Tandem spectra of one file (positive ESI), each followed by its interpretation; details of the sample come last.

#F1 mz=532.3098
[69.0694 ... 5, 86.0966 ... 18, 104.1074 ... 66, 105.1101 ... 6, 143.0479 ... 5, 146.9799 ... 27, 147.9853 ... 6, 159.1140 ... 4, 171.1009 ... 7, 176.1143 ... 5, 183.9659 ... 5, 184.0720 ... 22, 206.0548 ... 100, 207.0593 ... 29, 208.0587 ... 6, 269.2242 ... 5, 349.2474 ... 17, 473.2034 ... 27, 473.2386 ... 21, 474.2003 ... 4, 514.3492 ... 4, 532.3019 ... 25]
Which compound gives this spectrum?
Small ions: 104.1074 C5H14NO+, 86.0966 C5H12N+. Formula: undetermined. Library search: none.

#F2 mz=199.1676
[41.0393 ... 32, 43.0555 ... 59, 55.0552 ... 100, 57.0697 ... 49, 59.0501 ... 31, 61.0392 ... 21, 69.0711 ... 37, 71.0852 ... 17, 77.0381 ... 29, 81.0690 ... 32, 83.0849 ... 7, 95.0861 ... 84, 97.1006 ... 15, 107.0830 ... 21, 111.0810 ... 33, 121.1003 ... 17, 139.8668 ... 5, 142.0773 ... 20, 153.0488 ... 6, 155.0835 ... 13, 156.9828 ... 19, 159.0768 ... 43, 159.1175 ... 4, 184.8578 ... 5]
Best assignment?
Small ions: 97.1006 C7H13+, 83.0849 C6H11+, 71.0852 C5H11+, 57.0697 C4H9+. Formula: undetermined. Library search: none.

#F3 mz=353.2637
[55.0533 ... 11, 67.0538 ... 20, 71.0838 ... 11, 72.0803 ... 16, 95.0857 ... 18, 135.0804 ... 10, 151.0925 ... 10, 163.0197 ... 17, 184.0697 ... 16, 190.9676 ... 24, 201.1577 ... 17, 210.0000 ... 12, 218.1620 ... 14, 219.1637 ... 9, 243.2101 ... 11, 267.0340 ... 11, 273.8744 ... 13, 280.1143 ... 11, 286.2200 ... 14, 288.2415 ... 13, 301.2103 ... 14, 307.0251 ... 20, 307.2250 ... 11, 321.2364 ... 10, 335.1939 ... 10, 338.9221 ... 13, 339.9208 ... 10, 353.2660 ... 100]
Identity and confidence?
Mass differences fit CH4O to 321.2364. Small ions: 95.0857 C7H11+, 72.0803 C4H10N+, 67.0538 C5H7+, 55.0533 C4H7+. Formula: undetermined. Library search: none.

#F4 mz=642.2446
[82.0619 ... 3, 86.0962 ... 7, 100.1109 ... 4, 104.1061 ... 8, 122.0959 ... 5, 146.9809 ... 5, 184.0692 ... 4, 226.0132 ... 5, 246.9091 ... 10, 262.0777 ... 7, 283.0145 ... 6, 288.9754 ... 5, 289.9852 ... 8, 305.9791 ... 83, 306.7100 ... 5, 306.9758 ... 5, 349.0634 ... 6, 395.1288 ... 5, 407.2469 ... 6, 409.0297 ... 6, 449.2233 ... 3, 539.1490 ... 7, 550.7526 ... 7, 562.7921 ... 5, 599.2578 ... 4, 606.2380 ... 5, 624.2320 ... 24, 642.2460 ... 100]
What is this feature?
Mass differences fit H2O to 624.2320. Small ions: 122.0959 C8H12N+, 104.1061 C5H14NO+, 86.0962 C5H12N+. Formula: undetermined. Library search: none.

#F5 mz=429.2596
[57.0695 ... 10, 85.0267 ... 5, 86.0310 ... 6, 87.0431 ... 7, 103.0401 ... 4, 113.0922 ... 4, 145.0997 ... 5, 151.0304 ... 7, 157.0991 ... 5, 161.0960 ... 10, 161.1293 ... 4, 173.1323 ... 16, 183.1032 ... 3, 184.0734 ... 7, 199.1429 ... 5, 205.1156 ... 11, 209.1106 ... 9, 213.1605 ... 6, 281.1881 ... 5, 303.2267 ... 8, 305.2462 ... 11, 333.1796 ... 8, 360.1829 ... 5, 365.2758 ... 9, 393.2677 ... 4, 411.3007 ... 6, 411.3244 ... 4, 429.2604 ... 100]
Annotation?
Small ions: 173.1323 C13H17+, 87.0431 C4H7O2+, 57.0695 C4H9+. Formula: undetermined. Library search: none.

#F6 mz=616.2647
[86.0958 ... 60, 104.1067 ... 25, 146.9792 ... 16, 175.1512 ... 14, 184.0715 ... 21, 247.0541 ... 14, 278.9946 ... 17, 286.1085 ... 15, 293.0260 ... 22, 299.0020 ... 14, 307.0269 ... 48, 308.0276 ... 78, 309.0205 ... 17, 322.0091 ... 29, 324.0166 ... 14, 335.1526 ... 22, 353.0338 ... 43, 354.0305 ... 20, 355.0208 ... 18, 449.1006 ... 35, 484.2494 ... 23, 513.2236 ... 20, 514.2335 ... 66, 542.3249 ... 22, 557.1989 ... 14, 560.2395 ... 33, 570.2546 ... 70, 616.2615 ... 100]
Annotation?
Small ions: 104.1067 C5H14NO+, 86.0958 C5H12N+. Formula: undetermined. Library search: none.

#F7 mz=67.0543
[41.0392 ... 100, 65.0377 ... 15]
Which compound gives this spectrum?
Ion formula C5H7+; adduct and structure open. Confidence 0.99.
Annotated peaks: 41.0392: C3H5+ (C2H2 lost)

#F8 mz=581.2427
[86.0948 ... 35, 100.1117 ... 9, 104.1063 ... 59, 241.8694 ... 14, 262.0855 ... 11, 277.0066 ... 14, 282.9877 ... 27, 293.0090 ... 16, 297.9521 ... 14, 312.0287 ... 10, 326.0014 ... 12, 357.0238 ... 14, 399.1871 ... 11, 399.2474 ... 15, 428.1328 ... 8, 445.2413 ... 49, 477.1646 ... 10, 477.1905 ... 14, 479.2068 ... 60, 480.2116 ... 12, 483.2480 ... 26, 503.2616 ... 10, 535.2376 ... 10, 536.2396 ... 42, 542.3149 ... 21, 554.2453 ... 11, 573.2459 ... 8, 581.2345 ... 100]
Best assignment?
Mass differences fit CH2O2 to 535.2376. Small ions: 104.1063 C5H14NO+, 100.1117 C6H14N+. Formula: undetermined. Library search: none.

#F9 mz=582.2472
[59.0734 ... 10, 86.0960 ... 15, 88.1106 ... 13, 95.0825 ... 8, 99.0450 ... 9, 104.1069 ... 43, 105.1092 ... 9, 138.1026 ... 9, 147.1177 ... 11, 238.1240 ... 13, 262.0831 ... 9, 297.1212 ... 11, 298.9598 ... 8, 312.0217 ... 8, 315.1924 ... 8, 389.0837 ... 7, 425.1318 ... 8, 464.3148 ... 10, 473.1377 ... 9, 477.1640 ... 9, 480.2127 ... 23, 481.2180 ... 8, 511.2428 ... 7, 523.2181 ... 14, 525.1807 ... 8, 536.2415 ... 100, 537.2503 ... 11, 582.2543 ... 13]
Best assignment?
Mass differences fit CH2O2 to 536.2415. Small ions: 147.1177 C11H15+, 104.1069 C5H14NO+, 99.0450 C5H7O2+, 86.0960 C5H12N+. Formula candidates: C30H36N3O9+ (score 0.09, explains 79%). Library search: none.

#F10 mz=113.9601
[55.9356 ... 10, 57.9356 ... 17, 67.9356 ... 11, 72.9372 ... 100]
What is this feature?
Reads as inorganic or metal-containing ion. Confidence 0.80.

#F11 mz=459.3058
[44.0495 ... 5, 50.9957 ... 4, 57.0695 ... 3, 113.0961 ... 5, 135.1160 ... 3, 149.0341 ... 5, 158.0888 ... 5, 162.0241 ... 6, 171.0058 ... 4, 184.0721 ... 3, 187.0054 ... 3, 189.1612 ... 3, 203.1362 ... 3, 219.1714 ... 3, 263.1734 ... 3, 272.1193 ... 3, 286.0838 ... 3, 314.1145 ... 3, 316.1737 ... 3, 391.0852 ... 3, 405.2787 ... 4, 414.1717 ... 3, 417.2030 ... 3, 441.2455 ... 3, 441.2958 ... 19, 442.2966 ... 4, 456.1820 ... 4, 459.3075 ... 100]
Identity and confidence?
Mass differences fit H2O to 441.2958. Small ions: 57.0695 C4H9+, 44.0495 C2H6N+. Formula: undetermined. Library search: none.

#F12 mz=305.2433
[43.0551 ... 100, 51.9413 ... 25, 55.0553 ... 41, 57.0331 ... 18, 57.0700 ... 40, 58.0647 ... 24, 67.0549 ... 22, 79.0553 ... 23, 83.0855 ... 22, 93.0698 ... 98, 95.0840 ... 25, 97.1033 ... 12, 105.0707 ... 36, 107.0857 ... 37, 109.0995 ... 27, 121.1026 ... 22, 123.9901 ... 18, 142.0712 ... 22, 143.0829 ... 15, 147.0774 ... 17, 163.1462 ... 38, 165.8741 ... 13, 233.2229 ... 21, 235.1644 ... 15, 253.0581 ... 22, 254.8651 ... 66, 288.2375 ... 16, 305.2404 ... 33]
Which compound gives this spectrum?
Small ions: 105.0707 C8H9+, 93.0698 C7H9+, 83.0855 C6H11+, 79.0553 C6H7+, 67.0549 C5H7+, 58.0647 C3H8N+, 57.0700 C4H9+, 57.0331 C3H5O+, 55.0553 C4H7+, 43.0551 C3H7+. Formula: undetermined. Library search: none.

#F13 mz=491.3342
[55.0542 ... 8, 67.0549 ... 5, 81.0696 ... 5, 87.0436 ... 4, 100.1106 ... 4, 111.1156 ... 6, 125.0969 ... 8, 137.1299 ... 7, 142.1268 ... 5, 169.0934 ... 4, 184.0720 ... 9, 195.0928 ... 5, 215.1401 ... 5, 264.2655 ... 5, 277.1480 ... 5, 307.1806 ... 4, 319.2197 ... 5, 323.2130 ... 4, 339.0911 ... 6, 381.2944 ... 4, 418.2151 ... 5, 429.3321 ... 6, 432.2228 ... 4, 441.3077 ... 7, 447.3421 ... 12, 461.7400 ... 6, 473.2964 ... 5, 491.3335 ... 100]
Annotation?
Mass differences fit CO2 to 447.3421. Small ions: 125.0969 C8H13O+, 111.1156 C8H15+, 87.0436 C4H7O2+, 81.0696 C6H9+, 67.0549 C5H7+, 55.0542 C4H7+. Formula: undetermined. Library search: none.

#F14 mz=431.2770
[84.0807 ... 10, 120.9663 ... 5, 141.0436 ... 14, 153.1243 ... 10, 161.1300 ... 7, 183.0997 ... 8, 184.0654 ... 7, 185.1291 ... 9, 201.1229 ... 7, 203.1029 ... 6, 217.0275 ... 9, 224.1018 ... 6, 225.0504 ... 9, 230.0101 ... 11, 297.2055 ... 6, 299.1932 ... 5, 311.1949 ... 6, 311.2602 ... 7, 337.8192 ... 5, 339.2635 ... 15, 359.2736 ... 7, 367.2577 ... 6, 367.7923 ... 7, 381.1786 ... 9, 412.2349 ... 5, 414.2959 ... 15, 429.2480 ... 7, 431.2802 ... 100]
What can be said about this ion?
Small ions: 84.0807 C5H10N+. Formula: undetermined. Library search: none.

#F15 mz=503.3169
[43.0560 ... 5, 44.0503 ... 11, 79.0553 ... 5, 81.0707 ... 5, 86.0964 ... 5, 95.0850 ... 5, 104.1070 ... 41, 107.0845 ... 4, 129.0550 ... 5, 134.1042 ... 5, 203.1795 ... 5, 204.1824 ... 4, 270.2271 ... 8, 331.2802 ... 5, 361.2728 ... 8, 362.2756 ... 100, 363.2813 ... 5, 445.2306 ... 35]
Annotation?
Small ions: 104.1070 C5H14NO+, 95.0850 C7H11+, 44.0503 C2H6N+. Formula: undetermined. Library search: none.

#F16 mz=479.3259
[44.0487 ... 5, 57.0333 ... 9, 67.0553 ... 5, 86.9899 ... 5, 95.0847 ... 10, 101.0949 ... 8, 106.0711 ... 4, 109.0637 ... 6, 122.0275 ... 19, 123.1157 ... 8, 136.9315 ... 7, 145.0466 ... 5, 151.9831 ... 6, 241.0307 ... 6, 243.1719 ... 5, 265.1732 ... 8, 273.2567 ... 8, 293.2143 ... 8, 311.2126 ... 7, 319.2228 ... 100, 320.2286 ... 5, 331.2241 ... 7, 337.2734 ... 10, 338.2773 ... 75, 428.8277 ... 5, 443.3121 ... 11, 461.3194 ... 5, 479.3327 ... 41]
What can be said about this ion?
Small ions: 67.0553 C5H7+, 57.0333 C3H5O+, 44.0487 C2H6N+. Formula: undetermined. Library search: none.

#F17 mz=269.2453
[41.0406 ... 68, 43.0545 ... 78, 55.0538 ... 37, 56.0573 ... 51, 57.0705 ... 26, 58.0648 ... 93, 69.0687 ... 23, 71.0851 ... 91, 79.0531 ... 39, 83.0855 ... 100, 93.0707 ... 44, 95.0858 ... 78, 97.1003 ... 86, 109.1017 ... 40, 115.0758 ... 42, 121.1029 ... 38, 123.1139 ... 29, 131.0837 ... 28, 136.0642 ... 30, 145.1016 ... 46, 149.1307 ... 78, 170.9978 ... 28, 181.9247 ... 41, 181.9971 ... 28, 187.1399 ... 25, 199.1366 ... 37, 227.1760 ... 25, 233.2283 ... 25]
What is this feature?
Small ions: 97.1003 C7H13+, 71.0851 C5H11+, 69.0687 C5H9+, 58.0648 C3H8N+, 57.0705 C4H9+, 55.0538 C4H7+, 43.0545 C3H7+. Formula: undetermined. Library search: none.

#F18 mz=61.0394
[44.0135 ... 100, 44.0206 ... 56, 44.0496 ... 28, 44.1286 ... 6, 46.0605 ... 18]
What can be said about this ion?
Ion CH5N2O+, likely [M+H]+ of CH4N2O; structure open.

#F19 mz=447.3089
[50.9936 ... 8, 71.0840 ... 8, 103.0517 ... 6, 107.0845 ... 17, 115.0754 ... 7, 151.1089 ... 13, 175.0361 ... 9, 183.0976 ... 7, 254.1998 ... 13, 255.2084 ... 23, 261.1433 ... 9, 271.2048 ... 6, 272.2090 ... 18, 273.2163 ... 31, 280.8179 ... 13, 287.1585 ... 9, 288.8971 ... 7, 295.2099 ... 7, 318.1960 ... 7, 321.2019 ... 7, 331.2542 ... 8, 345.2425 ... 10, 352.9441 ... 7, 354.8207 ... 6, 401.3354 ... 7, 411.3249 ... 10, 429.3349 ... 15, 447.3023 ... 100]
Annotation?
Formula: undetermined. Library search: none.

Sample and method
Organism or sample type: Homo sapiens
MS platform: 6545 Q-TOF LC/MS
Dataset: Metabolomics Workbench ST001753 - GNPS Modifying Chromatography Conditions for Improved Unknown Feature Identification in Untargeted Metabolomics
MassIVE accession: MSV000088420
